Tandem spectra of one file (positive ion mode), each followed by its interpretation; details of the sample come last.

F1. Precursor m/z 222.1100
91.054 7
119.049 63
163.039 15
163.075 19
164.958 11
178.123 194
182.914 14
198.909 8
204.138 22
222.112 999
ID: Ion C12H16NO3+, likely [M+H]+ of C12H15NO3; structure open. Estimated probability 0.87. RT = 1.4 min.
Assigned peaks: m/z 222.112 C12H16NO3+ (precursor); m/z 178.123 C11H16NO+ (CO2 lost); m/z 163.075 C10H11O2+ (C2H5NO lost); m/z 163.039 C9H7O3+ (C3H9N lost); m/z 119.049 C8H7O+

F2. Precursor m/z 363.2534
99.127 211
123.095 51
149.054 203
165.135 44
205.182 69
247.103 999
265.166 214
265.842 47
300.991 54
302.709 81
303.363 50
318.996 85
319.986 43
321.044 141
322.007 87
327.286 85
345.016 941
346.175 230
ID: Tentative composition C22H35O4+. A better scan would help confirm this. Some main peaks are unassigned, so the spectrum may be mixed. RT = 1.5 min

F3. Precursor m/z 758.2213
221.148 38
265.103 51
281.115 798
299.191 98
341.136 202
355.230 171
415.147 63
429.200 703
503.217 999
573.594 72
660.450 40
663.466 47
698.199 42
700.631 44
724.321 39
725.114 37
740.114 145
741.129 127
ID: Reads as siloxane background ion. A better scan would help confirm this. Estimated probability 0.93. RT = 1.6 min

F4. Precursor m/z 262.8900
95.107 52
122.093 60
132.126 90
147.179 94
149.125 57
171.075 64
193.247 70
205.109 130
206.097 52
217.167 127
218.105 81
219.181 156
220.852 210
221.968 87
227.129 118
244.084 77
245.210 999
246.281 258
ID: Reads as inorganic or metal-containing ion. A better scan would help confirm this. Estimated probability 0.78. RT = 1.7 min

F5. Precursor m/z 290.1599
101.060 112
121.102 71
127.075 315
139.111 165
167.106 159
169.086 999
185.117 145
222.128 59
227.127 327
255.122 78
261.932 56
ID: Ion C13H24NO6+, likely [M+NH4]+ of C13H20O6; structure open. Estimated probability 0.85. RT = 1.8 min.
Assigned peaks: m/z 255.122 C13H19O5+ (H2O + NH3 lost); m/z 227.127 C12H19O4+ (CH5NO2 lost); m/z 185.117 C10H17O3+; m/z 169.086 C9H13O3+; m/z 167.106 C10H15O2+; m/z 139.111 C9H15O+; m/z 127.075 C7H11O2+; m/z 121.102 C9H13+; m/z 101.060 C5H9O2+

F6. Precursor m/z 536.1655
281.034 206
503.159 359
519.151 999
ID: Reads as siloxane background ion. A better scan would help confirm this. Estimated probability 0.93. RT = 2.2 min

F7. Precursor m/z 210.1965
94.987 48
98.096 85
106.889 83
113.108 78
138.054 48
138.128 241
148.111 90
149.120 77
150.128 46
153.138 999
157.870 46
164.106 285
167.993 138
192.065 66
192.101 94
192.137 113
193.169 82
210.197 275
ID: Tentative composition C12H24N3+. The call may need more than this one scan. Estimated probability 0.83. RT = 2.3 min.
Assigned peaks: m/z 210.197 C12H24N3+ (precursor); m/z 193.169 C12H21N2+ (NH3 lost); m/z 153.138 C9H17N2+ (C3H7N lost); m/z 150.128 C10H16N+ (C2H8N2 lost); m/z 138.128 C9H16N+ (C3H8N2 lost); m/z 113.108 C6H13N2+ (C6H11N lost); m/z 98.096 C6H12N+

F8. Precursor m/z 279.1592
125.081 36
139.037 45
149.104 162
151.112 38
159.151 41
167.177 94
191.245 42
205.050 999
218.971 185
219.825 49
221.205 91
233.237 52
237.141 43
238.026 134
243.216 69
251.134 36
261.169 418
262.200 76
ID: Ion formula C16H23O4+; adduct and structure open. A better scan would help confirm this. Some main peaks are unassigned, so the spectrum may be mixed. RT = 2.4 min

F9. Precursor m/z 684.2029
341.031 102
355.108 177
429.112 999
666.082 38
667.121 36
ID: Reads as siloxane background ion. A better scan would help confirm this. Estimated probability 0.93. RT = 2.4 min

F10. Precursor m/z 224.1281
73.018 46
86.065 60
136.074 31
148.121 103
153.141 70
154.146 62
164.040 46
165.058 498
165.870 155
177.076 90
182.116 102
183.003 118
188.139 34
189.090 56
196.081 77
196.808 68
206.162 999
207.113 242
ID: Ion formula C12H18NO3+; adduct and structure open. A better scan would help confirm this. Some main peaks are unassigned, so the spectrum may be mixed. RT = 2.5 min

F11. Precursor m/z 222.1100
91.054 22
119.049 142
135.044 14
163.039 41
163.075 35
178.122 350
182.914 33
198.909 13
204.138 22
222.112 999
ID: Ion C12H16NO3+, likely [M+H]+ of C12H15NO3; structure open. Estimated probability 0.86. RT = 2.6 min.
Assigned peaks: m/z 222.112 C12H16NO3+ (precursor); m/z 178.122 C11H16NO+ (CO2 lost); m/z 163.075 C10H11O2+ (C2H5NO lost); m/z 163.039 C9H7O3+ (C3H9N lost); m/z 135.044 C8H7O2+ (C4H9NO lost); m/z 119.049 C8H7O+; m/z 91.054 C7H7+

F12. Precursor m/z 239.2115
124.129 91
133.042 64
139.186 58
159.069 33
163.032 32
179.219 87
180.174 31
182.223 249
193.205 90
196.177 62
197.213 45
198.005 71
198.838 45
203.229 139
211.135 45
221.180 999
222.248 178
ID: Ion formula C14H27N2O+; adduct and structure open. A better scan would help confirm this. Some main peaks are unassigned, so the spectrum may be mixed. RT = 2.6 min

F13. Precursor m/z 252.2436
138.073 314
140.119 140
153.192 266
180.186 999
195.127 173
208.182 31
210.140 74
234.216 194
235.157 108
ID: Ion C15H30N3+, likely [M+H]+ of C15H29N3; structure open. A better scan would help confirm this. Estimated probability 0.91. RT = 2.7 min.
Assigned peaks: m/z 140.119 C7H14N3+

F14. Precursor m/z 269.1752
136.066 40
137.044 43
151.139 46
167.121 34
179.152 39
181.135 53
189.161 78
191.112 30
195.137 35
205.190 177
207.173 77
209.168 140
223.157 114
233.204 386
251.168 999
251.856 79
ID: Ion formula C15H25O4+; adduct and structure open. A better scan would help confirm this. RT = 2.8 min

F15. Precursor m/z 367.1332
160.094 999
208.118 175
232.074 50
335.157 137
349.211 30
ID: Ion formula C17H23N2O5S+; adduct and structure open. A better scan would help confirm this. Some main peaks are unassigned, so the spectrum may be mixed. RT = 2.8 min

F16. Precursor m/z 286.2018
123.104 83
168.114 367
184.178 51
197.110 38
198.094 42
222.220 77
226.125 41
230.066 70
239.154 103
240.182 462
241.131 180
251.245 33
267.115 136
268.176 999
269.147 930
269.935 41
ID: Tentative composition C15H28NO4+. A better scan would help confirm this. Some main peaks are unassigned, so the spectrum may be mixed. RT = 2.8 min

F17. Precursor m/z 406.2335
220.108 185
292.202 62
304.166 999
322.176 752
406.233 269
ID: Formula candidates: C21H32N3O5+ (score 0.51, explains 100%). If right, neutral C21H31N3O5, [M+H]+. Assuming C21H32N3O5+: fragments: 322.176 C16H24N3O4+, 304.166 C16H22N3O3+, 292.202 C16H26N3O2+, 220.108 C11H14N3O2+. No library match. RT = 2.9 min

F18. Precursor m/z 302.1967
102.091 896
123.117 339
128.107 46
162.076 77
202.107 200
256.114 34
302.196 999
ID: Tentatively CC1(C)CC(OC(=O)CCC(=O)O)CC(C)(C)N1CCO or a related isomer (C15H27NO5, [M+H]+). Estimated probability 0.51. RT = 3.0 min.
Assigned peaks: m/z 302.196 C15H28NO5+ (precursor); m/z 202.107 C9H16NO4+; m/z 162.076 C6H12NO4+; m/z 128.107 C7H14NO+; m/z 123.117 C9H15+; m/z 102.091 C5H12NO+
Chance of each structure for C15H27NO5 [M+H]+: 30% CC1(C)CC(O)CC(C)(C)N1CCOC(=O)CCC(=O)O; 30% CC1(C)CC(OC(=O)CCC(=O)O)CC(C)(C)N1CCO; 40% none of these

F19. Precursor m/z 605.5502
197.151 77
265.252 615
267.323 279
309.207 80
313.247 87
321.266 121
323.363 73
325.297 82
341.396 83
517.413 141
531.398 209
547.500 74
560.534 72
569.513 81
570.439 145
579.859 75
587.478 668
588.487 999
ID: Tentative composition C39H73O4+. RT = 3.3 min

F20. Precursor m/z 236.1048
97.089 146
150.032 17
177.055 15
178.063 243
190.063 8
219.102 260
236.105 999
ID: Formula candidates: C9H19NO4P+ (score 0.14, explains 100%); C14H15NNaO+ (score 0.11, explains 100%). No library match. RT = 3.3 min

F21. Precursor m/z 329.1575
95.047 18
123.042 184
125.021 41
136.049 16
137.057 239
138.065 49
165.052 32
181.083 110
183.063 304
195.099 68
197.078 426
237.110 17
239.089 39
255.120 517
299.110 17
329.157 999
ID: Tentative composition C14H26NaO7+. A better scan would help confirm this. Estimated probability 0.66. RT = 3.3 min.
Assigned peaks: m/z 329.157 C14H26NaO7+ (precursor); m/z 255.120 C11H20NaO5+ (C3H6O2 lost); m/z 239.089 C10H16NaO5+ (C4H10O2 lost); m/z 197.078 C8H14NaO4+; m/z 195.099 C9H16NaO3+; m/z 183.063 C7H12NaO4+; m/z 181.083 C8H14NaO3+; m/z 165.052 C7H10NaO3+; m/z 137.057 C6H10NaO2+; m/z 125.021 C4H6NaO3+; m/z 123.042 C5H8NaO2+

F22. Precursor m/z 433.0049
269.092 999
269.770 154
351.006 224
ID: Reads as salt cluster ion (C10H15O10Na6+). A better scan would help confirm this. Estimated probability 0.85. RT = 3.3 min

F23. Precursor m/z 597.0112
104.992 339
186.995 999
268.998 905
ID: Reads as salt cluster ion (C14H21O14Na8+). Estimated probability 0.94. RT = 3.4 min

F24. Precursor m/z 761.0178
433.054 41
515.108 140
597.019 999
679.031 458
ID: Reads as salt cluster ion (C18H27O18Na10+). A better scan would help confirm this. Estimated probability 0.84. RT = 3.4 min

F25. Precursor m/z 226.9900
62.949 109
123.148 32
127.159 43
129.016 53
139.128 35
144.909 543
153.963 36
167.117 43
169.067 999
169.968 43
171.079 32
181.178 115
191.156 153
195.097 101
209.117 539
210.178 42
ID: Reads as salt cluster ion (C4H7O5Na4+). A better scan would help confirm this. Estimated probability 0.95. RT = 3.4 min

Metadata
Organism: Homo sapiens
Acquired on: LTQ Orbitrap Velos
This injection: time: 36 h; method: lipidomics, positive mode, LTQ Orbitrap Velos, HSS T3 column; material: primary human airway epithelial cells; treatment: mock infection; extract: MPLEx chloroform/methanol, organic phase
Project: Primary human airway epithelial cells lipidome response to an icMERS coronavirus
Tags: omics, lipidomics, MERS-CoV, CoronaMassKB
